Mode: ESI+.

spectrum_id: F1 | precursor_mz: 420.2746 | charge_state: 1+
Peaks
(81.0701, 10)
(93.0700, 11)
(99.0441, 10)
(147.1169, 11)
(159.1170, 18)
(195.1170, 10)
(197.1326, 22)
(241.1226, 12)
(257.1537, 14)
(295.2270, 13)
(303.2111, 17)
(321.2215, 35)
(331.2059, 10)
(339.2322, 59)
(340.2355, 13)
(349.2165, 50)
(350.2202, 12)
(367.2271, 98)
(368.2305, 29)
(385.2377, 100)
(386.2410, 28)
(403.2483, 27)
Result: [M+NH4]+ of C24H34O5; probably Dehydrocholic acid, CC(CCC(=O)O)C1CCC2C3C(=O)CC4CC(=O)CCC4(C)C3CC(=O)C12C or a near isomer. Class: Steroids and steroid derivatives. RT = 3.8 min.
Annotated peaks: m/z 81.0701 C6H9+; m/z 93.0700 C7H9+; m/z 99.0441 C5H7O2+; m/z 147.1169 C11H15+; m/z 159.1170 C12H15+; m/z 195.1170 C15H15+; m/z 197.1326 C15H17+; m/z 257.1537 C17H21O2+ (C7H17NO3 lost); m/z 295.2270 C18H31O3+ (C6H7NO2 lost); m/z 303.2111 C23H27+ (CH11NO5 lost); m/z 321.2215 C23H29O+ (CH9NO4 lost); m/z 331.2059 C24H27O+ (H11NO4 lost); m/z 339.2322 C23H31O2+ (CH7NO3 lost); m/z 349.2165 C24H29O2+ (H9NO3 lost); m/z 367.2271 C24H31O3+ (2 H2O + NH3 lost); m/z 385.2377 C24H33O4+ (H2O + NH3 lost); m/z 403.2483 C24H35O5+ (NH3 lost)
Possible structures for C24H34O5 [M+NH4]+ (probability): Dehydrocholic acid, CC(CCC(=O)O)C1CCC2C3C(=O)CC4CC(=O)CCC4(C)C3CC(=O)C12C: 36%; CC(CCC(=O)O)C1CCC2C3CC(=O)C4CC(=O)CCC4(C)C3CC(=O)C12C: 17%; 3,12,15-Trioxo-5beta-cholan-24-oic Acid, CC(CCC(=O)O)C1CC(=O)C2C3CCC4CC(=O)CCC4(C)C3CC(=O)C12C: 8%; CC12C(=O)CC3C(C(=O)CC4(C)CC(=O)CCC34C)C1CCC2CCCC(=O)O: 4%; not listed: 35%

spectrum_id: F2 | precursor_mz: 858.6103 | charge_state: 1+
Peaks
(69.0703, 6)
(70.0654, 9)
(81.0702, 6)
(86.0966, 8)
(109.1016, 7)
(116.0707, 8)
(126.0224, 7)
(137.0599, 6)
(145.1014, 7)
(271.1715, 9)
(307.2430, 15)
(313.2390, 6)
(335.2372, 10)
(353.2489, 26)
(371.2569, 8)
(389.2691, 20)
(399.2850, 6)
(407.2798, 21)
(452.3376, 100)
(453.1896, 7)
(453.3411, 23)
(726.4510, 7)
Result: Tentative composition C50H84NO10+. Another ion of the same compound would help confirm this. RT = 3.9 min.
Annotated peaks: m/z 69.0703 C5H9+; m/z 70.0654 C4H8N+; m/z 81.0702 C6H9+; m/z 86.0966 C5H12N+; m/z 109.1016 C8H13+; m/z 116.0707 C5H10NO2+; m/z 137.0599 C8H9O2+; m/z 145.1014 C11H13+; m/z 307.2430 C23H31+; m/z 335.2372 C24H31O+; m/z 353.2489 C24H33O2+; m/z 389.2691 C24H37O4+; m/z 407.2798 C24H39O5+; m/z 452.3376 C26H46NO5+

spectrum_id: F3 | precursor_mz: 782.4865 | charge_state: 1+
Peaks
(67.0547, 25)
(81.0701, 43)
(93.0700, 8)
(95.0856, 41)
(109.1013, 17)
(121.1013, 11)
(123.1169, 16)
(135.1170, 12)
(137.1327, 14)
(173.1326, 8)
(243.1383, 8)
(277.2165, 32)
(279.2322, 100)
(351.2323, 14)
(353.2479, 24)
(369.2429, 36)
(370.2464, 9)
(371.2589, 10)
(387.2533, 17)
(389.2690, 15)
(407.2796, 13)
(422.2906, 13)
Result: Small ions: 173.1326 C13H17+, 137.1327 C10H17+, 135.1170 C10H15+, 123.1169 C9H15+, 109.1013 C8H13+, 95.0856 C7H11+, 93.0700 C7H9+, 81.0701 C6H9+, 67.0547 C5H7+. RT = 3.9 min

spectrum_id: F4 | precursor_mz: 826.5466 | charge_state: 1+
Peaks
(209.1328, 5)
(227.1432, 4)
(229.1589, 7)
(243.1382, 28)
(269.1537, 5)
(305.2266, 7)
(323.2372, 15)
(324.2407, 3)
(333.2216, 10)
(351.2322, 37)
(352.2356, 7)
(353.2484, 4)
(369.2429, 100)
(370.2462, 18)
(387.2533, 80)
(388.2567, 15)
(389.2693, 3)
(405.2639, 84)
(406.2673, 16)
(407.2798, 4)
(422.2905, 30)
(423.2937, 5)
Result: [2M+NH4]+ of C24H36O5; a weak lead is 3a-7,12-diketo-cholanic-acid, CC(CCC(=O)O)C1CCC2C3C(=O)CC4CC(O)CCC4(C)C3CC(=O)C12C or something close to it. Class: Steroids and steroid derivatives. Another ion of the same compound would help confirm this. RT = 3.9 min.
Annotated peaks: m/z 209.1328 C16H17+; m/z 229.1589 C16H21O+; m/z 243.1382 C16H19O2+; m/z 269.1537 C18H21O2+; m/z 305.2266 C23H29+; m/z 323.2372 C23H31O+; m/z 333.2216 C24H29O+; m/z 351.2322 C24H31O2+; m/z 369.2429 C24H33O3+; m/z 387.2533 C24H35O4+; m/z 405.2639 C24H37O5+; m/z 407.2798 C24H39O5+; m/z 422.2905 C24H40NO5+

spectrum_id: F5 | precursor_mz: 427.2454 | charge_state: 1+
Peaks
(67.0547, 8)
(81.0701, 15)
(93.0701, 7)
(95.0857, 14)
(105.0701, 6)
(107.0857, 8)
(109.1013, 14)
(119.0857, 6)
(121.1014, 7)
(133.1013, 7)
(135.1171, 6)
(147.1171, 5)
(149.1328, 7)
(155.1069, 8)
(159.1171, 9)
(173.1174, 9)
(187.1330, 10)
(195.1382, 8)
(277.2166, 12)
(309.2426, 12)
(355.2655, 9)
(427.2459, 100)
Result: Tentative composition C24H36NaO5+. Another ion of the same compound would help confirm this. RT = 3.9 min.
Annotated peaks: m/z 67.0547 C5H7+; m/z 81.0701 C6H9+; m/z 93.0701 C7H9+; m/z 95.0857 C7H11+; m/z 105.0701 C8H9+; m/z 107.0857 C8H11+; m/z 109.1013 C8H13+; m/z 119.0857 C9H11+; m/z 133.1013 C10H13+; m/z 135.1171 C10H15+; m/z 147.1171 C11H15+; m/z 149.1328 C11H17+; m/z 155.1069 C9H15O2+; m/z 159.1171 C12H15+; m/z 173.1174 C9H17O3+; m/z 187.1330 C10H19O3+; m/z 195.1382 C12H19O2+; m/z 277.2166 C18H29O2+ (C6H7NaO3 lost); m/z 309.2426 C19H33O3+ (C5H3NaO2 lost); m/z 427.2459 precursor

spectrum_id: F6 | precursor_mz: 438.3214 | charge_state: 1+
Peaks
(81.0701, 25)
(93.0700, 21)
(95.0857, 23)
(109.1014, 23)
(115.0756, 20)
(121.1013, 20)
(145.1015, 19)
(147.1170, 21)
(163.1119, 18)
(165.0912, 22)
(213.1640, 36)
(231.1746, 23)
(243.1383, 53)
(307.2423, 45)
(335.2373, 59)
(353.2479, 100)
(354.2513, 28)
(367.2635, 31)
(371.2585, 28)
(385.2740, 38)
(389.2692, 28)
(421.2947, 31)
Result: [M+NH4]+ of C25H40O5; probably COC(=O)CCC(C)C1CCC2C3C(O)CC4CC(O)CCC4(C)C3CC(=O)C12C or a near isomer. Class: Steroids and steroid derivatives. RT = 4.5 min.
Annotated peaks: m/z 81.0701 C6H9+; m/z 93.0700 C7H9+; m/z 95.0857 C7H11+; m/z 109.1014 C8H13+; m/z 115.0756 C6H11O2+; m/z 145.1015 C11H13+; m/z 147.1170 C11H15+; m/z 163.1119 C11H15O+; m/z 165.0912 C10H13O2+; m/z 213.1640 C16H21+; m/z 231.1746 C16H23O+; m/z 307.2423 C23H31+ (C2H13NO5 lost); m/z 335.2373 C24H31O+ (CH13NO4 lost); m/z 353.2479 C24H33O2+ (CH11NO3 lost); m/z 367.2635 C25H35O2+ (H9NO3 lost); m/z 371.2585 C24H35O3+ (CH9NO2 lost); m/z 385.2740 C25H37O3+ (2 H2O + NH3 lost); m/z 389.2692 C24H37O4+ (CH7NO lost); m/z 421.2947 C25H41O5+ (NH3 lost)
Possible structures for C25H40O5 [M+NH4]+ (probability): COC(=O)CCC(C)C1CCC2C3C(O)CC4CC(O)CCC4(C)C3CC(=O)C12C: 45%; COC(=O)CCC(C)C1CCC2C3CCC4CC(O)CCC4(C)C3C(O)C(=O)C12C: 5%; COC(=O)CCC(C)C1CCC2C3CCC4CC(O)CCC4(C)C3CC(=O)OC12C: 5%; not listed: 45%

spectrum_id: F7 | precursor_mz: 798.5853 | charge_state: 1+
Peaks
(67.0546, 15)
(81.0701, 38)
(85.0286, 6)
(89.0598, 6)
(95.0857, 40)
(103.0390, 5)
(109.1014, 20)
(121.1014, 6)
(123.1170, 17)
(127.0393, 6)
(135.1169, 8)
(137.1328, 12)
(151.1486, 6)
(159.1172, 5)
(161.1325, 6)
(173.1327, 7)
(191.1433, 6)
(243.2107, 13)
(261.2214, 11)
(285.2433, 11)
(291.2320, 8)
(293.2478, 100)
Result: Small ions: 173.1327 C13H17+, 161.1325 C12H17+, 159.1172 C12H15+, 151.1486 C11H19+, 137.1328 C10H17+, 135.1169 C10H15+, 127.0393 C6H7O3+, 123.1170 C9H15+, 109.1014 C8H13+, 103.0390 C4H7O3+, 95.0857 C7H11+, 89.0598 C4H9O2+, 85.0286 C4H5O2+, 81.0701 C6H9+, 67.0546 C5H7+. RT = 4.5 min

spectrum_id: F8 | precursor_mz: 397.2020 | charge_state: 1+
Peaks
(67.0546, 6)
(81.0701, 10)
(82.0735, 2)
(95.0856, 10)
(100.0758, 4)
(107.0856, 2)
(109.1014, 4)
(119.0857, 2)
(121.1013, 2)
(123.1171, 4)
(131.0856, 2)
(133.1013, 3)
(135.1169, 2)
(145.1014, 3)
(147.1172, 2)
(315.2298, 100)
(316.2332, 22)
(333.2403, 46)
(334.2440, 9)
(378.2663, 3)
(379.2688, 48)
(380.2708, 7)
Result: C19H34NaO5S+; most likely C19H34O5S as [M+Na]+. No structure assigned. Another ion of the same compound would help confirm this. RT = 4.5 min.
Annotated peaks: m/z 67.0546 C5H7+; m/z 81.0701 C6H9+; m/z 95.0856 C7H11+; m/z 109.1014 C8H13+; m/z 315.2298 C19H32NaO2+ (H2O3S lost); m/z 333.2403 C19H34NaO3+ (O2S lost)

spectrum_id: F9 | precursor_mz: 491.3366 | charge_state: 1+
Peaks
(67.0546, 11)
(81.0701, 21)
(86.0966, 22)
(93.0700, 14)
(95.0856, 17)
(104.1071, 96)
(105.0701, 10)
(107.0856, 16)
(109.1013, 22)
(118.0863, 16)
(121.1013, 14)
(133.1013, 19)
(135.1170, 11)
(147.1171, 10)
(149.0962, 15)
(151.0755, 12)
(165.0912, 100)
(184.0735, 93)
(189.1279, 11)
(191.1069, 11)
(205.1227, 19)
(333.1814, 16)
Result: Small ions: 165.0912 C10H13O2+, 151.0755 C9H11O2+, 149.0962 C10H13O+, 147.1171 C11H15+, 135.1170 C10H15+, 133.1013 C10H13+, 118.0863 C5H12NO2+, 109.1013 C8H13+, 107.0856 C8H11+, 105.0701 C8H9+, 104.1071 C5H14NO+, 95.0856 C7H11+, 93.0700 C7H9+, 86.0966 C5H12N+, 81.0701 C6H9+, 67.0546 C5H7+. RT = 4.5 min

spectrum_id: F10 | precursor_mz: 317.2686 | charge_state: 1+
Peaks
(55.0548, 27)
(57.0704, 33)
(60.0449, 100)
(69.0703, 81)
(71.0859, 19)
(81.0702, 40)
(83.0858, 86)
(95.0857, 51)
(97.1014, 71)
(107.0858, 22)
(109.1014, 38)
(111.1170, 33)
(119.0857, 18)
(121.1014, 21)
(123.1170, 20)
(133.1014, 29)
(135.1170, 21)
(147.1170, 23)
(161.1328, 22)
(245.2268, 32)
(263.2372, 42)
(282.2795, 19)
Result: The ion is C18H37O4+. Class: Fatty Acyls. RT = 4.5 min.
Annotated peaks: m/z 55.0548 C4H7+; m/z 57.0704 C4H9+; m/z 69.0703 C5H9+; m/z 71.0859 C5H11+; m/z 81.0702 C6H9+; m/z 83.0858 C6H11+; m/z 95.0857 C7H11+; m/z 97.1014 C7H13+; m/z 107.0858 C8H11+; m/z 109.1014 C8H13+; m/z 111.1170 C8H15+; m/z 119.0857 C9H11+ (C9H26O4 lost); m/z 123.1170 C9H15+ (C9H22O4 lost); m/z 133.1014 C10H13+ (C8H24O4 lost); m/z 135.1170 C10H15+ (C8H22O4 lost); m/z 147.1170 C11H15+ (C7H22O4 lost); m/z 161.1328 C12H17+ (C6H20O4 lost); m/z 245.2268 C18H29+ (H8O4 lost); m/z 263.2372 C18H31O+ (3 H2O lost)

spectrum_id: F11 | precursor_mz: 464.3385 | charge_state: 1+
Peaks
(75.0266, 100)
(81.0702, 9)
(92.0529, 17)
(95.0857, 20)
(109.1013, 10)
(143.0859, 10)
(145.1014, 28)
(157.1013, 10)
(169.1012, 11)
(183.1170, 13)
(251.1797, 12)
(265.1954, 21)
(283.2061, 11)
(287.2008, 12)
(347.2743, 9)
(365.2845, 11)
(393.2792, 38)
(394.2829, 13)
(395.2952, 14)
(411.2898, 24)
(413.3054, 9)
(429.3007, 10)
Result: C27H46NO5+; most likely C27H42O5 as [M+NH4]+. No structure assigned. RT = 4.6 min

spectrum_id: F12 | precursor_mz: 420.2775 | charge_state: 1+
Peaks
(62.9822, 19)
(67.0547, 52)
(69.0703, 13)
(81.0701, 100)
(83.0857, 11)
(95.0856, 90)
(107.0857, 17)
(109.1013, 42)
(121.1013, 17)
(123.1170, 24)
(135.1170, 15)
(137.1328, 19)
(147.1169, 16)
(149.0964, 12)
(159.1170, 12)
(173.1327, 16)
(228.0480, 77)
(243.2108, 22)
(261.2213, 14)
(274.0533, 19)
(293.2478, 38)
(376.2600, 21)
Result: Small ions: 173.1327 C13H17+, 159.1170 C12H15+, 149.0964 C10H13O+, 147.1169 C11H15+, 137.1328 C10H17+, 135.1170 C10H15+, 123.1170 C9H15+, 109.1013 C8H13+, 107.0857 C8H11+, 95.0856 C7H11+, 83.0857 C6H11+, 81.0701 C6H9+, 69.0703 C5H9+, 67.0547 C5H7+. Candidate ion formulas, none certain: C21H42NO5S+ 0.25. RT = 4.6 min

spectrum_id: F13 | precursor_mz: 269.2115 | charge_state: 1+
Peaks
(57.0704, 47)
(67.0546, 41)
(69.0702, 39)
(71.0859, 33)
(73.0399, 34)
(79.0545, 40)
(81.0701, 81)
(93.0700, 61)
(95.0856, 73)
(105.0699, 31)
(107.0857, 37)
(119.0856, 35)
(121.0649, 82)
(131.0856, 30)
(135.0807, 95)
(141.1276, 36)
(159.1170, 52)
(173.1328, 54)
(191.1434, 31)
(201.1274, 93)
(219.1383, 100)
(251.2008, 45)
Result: Tentative composition C16H29O3+. RT = 4.7 min.
Annotated peaks: m/z 57.0704 C4H9+; m/z 67.0546 C5H7+; m/z 69.0702 C5H9+; m/z 71.0859 C5H11+ (C11H18O3 lost); m/z 79.0545 C6H7+ (C10H22O3 lost); m/z 81.0701 C6H9+ (C10H20O3 lost); m/z 93.0700 C7H9+ (C9H20O3 lost); m/z 95.0856 C7H11+ (C9H18O3 lost); m/z 105.0699 C8H9+ (C8H20O3 lost); m/z 107.0857 C8H11+ (C8H18O3 lost); m/z 119.0856 C9H11+ (C7H18O3 lost); m/z 121.0649 C8H9O+ (C8H20O2 lost); m/z 131.0856 C10H11+ (C6H18O3 lost); m/z 135.0807 C9H11O+ (C7H18O2 lost); m/z 141.1276 C9H17O+ (C7H12O2 lost); m/z 173.1328 C13H17+ (C3H12O3 lost); m/z 191.1434 C13H19O+ (C3H10O2 lost); m/z 251.2008 C16H27O2+ (H2O lost)
Possible structures for C16H28O3 [M+H]+ (probability): COC(C)(C)CCCC(C)CC=CC(C)=CC(=O)O: 21%; not listed: 79%

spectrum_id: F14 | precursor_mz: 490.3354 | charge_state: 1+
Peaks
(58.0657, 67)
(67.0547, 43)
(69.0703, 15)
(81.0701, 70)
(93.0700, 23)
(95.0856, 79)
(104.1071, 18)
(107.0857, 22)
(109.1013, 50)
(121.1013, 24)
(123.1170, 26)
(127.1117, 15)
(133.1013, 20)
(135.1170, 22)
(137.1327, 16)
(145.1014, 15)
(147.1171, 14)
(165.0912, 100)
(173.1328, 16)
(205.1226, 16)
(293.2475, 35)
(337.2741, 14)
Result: Candidate ion formulas, none certain: C29H48NO3S+ 0.70. Assuming C29H48NO3S+: fragments: 337.2741 C21H37O3+, 293.2475 C19H33O2+, 205.1226 C13H17O2+, 173.1328 C13H17+, 165.0912 C10H13O2+, 147.1171 C11H15+, 145.1014 C11H13+, 137.1327 C10H17+, 135.1170 C10H15+, 133.1013 C10H13+, 127.1117 C8H15O+, 123.1170 C9H15+, 109.1013 C8H13+, 107.0857 C8H11+, 104.1071 C5H14NO+, 95.0856 C7H11+, 93.0700 C7H9+, 81.0701 C6H9+, 69.0703 C5H9+, 67.0547 C5H7+, 58.0657 C3H8N+. RT = 4.9 min

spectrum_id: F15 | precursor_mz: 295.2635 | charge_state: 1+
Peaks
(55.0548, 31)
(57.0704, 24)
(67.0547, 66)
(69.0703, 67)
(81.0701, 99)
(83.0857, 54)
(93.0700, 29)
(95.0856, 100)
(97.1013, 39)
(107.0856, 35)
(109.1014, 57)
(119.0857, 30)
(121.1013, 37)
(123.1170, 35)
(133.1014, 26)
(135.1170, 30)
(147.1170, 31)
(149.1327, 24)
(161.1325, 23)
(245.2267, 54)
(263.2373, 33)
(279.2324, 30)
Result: Tentatively the lipid FA 18:1;O methyl ester (C19H36O3, [M+H-H2O]+). RT = 5.2 min.
Annotated peaks: m/z 55.0548 C4H7+; m/z 57.0704 C4H9+; m/z 67.0547 C5H7+; m/z 69.0703 C5H9+; m/z 81.0701 C6H9+; m/z 83.0857 C6H11+; m/z 93.0700 C7H9+; m/z 95.0856 C7H11+; m/z 97.1013 C7H13+ (C12H22O2 lost); m/z 107.0856 C8H11+ (C11H24O2 lost); m/z 109.1014 C8H13+ (C11H22O2 lost); m/z 119.0857 C9H11+ (C10H24O2 lost); m/z 123.1170 C9H15+ (C10H20O2 lost); m/z 133.1014 C10H13+ (C9H22O2 lost); m/z 135.1170 C10H15+ (C9H20O2 lost); m/z 147.1170 C11H15+ (C8H20O2 lost); m/z 149.1327 C11H17+ (C8H18O2 lost); m/z 161.1325 C12H17+ (C7H18O2 lost); m/z 245.2267 C18H29+ (CH6O2 lost); m/z 263.2373 C18H31O+ (CH4O lost); m/z 279.2324 C18H31O2+ (CH4 lost)

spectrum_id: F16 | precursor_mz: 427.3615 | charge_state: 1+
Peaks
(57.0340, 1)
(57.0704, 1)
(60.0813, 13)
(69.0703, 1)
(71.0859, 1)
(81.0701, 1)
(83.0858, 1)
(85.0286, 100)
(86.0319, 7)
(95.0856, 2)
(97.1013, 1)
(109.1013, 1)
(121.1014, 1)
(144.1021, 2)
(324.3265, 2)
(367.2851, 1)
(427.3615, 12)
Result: Tentative composition C25H48NO4+. The selected precursor is its M+1 isotope peak. RT = 5.5 min

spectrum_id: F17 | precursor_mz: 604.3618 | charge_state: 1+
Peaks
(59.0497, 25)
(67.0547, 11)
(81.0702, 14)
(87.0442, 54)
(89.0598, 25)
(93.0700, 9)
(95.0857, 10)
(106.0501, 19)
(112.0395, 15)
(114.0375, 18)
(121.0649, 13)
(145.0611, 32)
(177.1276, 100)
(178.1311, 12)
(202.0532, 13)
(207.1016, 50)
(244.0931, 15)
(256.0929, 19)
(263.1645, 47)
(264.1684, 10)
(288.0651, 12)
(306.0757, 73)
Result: Small ions: 145.0611 C5H9N2O3+, 121.0649 C8H9O+, 112.0395 C5H6NO2+, 106.0501 C3H8NO3+, 95.0857 C7H11+, 93.0700 C7H9+, 89.0598 C4H9O2+, 87.0442 C4H7O2+, 81.0702 C6H9+, 67.0547 C5H7+, 59.0497 C3H7O+. RT = 6.0 min

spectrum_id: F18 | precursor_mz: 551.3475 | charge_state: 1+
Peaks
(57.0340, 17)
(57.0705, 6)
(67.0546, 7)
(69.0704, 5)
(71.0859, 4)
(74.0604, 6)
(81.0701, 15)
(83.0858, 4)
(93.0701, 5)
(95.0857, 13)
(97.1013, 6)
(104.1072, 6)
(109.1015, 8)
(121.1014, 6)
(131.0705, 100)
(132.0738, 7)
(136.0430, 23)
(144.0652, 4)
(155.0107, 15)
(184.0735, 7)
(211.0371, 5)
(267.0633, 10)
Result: Small ions: 131.0705 C6H11O3+, 109.1015 C8H13+, 104.1072 C5H14NO+, 97.1013 C7H13+, 95.0857 C7H11+, 81.0701 C6H9+, 74.0604 C3H8NO+, 67.0546 C5H7+, 57.0340 C3H5O+. RT = 6.4 min

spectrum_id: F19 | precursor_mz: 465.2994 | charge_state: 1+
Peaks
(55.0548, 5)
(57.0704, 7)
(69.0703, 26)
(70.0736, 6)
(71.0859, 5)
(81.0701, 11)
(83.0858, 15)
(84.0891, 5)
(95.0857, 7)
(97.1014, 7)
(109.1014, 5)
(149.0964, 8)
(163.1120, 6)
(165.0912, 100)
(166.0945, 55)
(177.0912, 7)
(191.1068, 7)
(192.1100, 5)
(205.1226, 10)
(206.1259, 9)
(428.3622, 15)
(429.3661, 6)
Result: Tentative composition C28H42NaO4+. Another ion of the same compound would help confirm this. RT = 6.6 min.
Annotated peaks: m/z 55.0548 C4H7+; m/z 57.0704 C4H9+; m/z 69.0703 C5H9+; m/z 71.0859 C5H11+; m/z 81.0701 C6H9+; m/z 83.0858 C6H11+; m/z 95.0857 C7H11+; m/z 97.1014 C7H13+; m/z 109.1014 C8H13+; m/z 149.0964 C10H13O+; m/z 163.1120 C11H15O+; m/z 165.0912 C10H13O2+; m/z 177.0912 C11H13O2+; m/z 191.1068 C12H15O2+; m/z 205.1226 C13H17O2+

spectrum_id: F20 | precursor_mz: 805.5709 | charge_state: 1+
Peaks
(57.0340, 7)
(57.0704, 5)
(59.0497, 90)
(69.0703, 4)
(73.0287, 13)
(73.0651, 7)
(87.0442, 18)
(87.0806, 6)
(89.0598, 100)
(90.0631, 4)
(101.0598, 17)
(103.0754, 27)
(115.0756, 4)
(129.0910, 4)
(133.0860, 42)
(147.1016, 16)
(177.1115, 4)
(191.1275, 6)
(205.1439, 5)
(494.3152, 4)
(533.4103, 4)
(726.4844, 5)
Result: Small ions: 147.1016 C7H15O3+, 133.0860 C6H13O3+, 103.0754 C5H11O2+, 101.0598 C5H9O2+, 89.0598 C4H9O2+, 87.0806 C5H11O+, 87.0442 C4H7O2+, 73.0651 C4H9O+, 73.0287 C3H5O2+, 59.0497 C3H7O+, 57.0340 C3H5O+. RT = 7.2 min

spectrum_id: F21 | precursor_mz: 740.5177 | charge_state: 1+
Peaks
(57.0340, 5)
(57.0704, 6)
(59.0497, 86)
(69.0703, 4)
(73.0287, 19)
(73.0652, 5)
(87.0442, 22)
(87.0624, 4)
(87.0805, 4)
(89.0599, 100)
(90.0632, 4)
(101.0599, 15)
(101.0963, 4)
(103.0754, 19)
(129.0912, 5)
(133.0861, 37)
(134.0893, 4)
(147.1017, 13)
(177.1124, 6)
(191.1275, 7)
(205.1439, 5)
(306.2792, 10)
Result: Tentative composition C37H74NO13+. The call may need more than this one scan. RT = 8.2 min.
Annotated peaks: m/z 57.0340 C3H5O+; m/z 57.0704 C4H9+; m/z 59.0497 C3H7O+; m/z 73.0287 C3H5O2+; m/z 73.0652 C4H9O+; m/z 87.0442 C4H7O2+; m/z 87.0805 C5H11O+; m/z 89.0599 C4H9O2+; m/z 101.0599 C5H9O2+; m/z 103.0754 C5H11O2+; m/z 129.0912 C7H13O2+; m/z 133.0861 C6H13O3+; m/z 147.1017 C7H15O3+; m/z 177.1124 C8H17O4+; m/z 191.1275 C9H19O4+; m/z 205.1439 C10H21O4+; m/z 306.2792 C20H36NO+

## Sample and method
Species: Mus musculus
Mass spectrometer: Q Exactive
Preparation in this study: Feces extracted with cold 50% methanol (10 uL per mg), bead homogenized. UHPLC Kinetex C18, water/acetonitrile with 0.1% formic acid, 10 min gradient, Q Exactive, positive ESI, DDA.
Material: feces
Method: C18 positive mode DDA Q Exactive
Data set: Maternal Infant Mouse Antibiotics
Keywords: antibiotics, milk
Repository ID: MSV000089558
